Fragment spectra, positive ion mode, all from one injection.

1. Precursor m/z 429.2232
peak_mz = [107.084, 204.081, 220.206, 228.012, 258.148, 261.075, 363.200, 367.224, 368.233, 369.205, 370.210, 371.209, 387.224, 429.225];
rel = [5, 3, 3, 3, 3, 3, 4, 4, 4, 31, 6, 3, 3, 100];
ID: Best ion formula, uncertain: C23H34NaO6+. This scan alone may not settle the call. Estimated probability 0.85. Observed at 400 s.
Assigned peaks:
429.225: precursor
367.224: C22H32NaO3+ loss of CH2O3

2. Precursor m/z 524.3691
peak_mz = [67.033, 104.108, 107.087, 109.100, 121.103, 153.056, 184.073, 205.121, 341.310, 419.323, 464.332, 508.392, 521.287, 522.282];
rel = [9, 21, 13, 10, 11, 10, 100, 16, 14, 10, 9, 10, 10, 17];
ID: Best ion formula, uncertain: C26H55NO7P+. Estimated probability 0.66. Observed at 410 s.
Assigned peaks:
205.121: C13H17O2+
184.073: C5H15NO4P+
153.056: C8H9O3+
121.103: C9H13+
109.100: C8H13+
104.108: C5H14NO+

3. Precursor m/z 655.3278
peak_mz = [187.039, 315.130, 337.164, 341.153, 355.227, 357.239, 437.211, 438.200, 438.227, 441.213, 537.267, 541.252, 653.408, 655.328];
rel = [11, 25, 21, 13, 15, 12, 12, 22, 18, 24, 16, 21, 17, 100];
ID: Best ion formula, uncertain: C31H52NaO13+. This scan alone may not settle the call. Estimated probability 0.77. Observed at 416 s.
Assigned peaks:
655.328: precursor
315.130: C11H23O10+
187.039: C11H7O3+
Candidates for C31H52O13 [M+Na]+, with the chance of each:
COC(=O)C(OC(=O)C(OC(=O)C(OC(=O)C(OC(=O)C(OC(=O)C(O)C(C)C)C(C)C)C(C)C)C(C)C)C(C)C)C(C)C, p=0.27
none of these, p=0.73

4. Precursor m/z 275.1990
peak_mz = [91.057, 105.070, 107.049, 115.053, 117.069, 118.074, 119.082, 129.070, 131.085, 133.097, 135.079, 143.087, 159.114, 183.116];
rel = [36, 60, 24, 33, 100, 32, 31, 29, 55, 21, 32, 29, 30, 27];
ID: Best ion formula, uncertain: C18H27O2+. Some main peaks are unassigned, so the spectrum may be mixed. Observed at 434 s.

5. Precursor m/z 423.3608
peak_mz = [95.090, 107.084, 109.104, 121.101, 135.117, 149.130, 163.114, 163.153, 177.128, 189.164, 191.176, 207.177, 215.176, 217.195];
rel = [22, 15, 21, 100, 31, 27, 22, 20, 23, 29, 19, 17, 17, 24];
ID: Best ion formula, uncertain: C30H47O+. Estimated probability 0.80. Observed at 475 s.
Assigned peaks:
217.195: C16H25+
215.176: C16H23+
189.164: C14H21+
177.128: C12H17O+
135.117: C10H15+
121.101: C9H13+
107.084: C8H11+

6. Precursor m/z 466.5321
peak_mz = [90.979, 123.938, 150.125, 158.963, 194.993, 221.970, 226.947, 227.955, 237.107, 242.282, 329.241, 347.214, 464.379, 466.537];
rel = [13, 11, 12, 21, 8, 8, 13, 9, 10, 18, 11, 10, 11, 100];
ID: Best ion formula, uncertain: C32H68N+. This scan alone may not settle the call. Observed at 588 s.

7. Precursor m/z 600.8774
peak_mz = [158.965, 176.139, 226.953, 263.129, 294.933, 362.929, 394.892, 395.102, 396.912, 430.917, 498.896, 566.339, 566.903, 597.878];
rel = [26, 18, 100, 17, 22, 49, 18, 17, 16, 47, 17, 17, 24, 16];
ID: Likely inorganic or metal-containing ion. This scan alone may not settle the call. Estimated probability 0.77. Observed at 629 s.

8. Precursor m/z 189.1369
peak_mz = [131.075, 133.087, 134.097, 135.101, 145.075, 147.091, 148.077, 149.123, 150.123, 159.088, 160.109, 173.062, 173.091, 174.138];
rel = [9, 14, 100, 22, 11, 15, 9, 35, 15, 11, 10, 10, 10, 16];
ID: Best ion formula, uncertain: C12H17N2+. This scan alone may not settle the call. Estimated probability 0.85. Observed at 646 s.
Assigned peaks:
147.091: C9H11N2+ loss of C3H6
145.075: C9H9N2+ loss of C3H8
134.097: C9H12N+ loss of C3H5N

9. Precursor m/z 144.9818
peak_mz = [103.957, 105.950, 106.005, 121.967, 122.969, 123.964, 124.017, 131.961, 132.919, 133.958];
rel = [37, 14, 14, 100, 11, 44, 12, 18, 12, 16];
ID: Likely inorganic or metal-containing ion. Estimated probability 0.80. Observed at 794 s.

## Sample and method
Source given for the study: Scleractinia
MS platform: maXis
Preparation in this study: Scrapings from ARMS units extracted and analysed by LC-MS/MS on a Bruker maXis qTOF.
Method: maXis qTOF LC-MS
Material: ARMS unit scrapings
Setting: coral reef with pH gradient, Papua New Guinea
Title: Papua New Guinea pH gradient ARMS
Accession: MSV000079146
